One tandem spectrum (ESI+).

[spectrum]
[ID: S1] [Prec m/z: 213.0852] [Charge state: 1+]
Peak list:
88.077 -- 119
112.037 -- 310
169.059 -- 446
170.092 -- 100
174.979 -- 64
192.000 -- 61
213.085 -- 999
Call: By mass alone: 88.077 C4H10NO+. Observed at 0.6 min.

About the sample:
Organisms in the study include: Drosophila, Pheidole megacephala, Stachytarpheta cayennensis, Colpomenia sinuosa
Mass spectrometer: Q Exactive
Latitude and longitude as deposited: 21.64 N, 158.06 W
Extract: methanol (100%)
Material: seawater dissolved organic matter
Method: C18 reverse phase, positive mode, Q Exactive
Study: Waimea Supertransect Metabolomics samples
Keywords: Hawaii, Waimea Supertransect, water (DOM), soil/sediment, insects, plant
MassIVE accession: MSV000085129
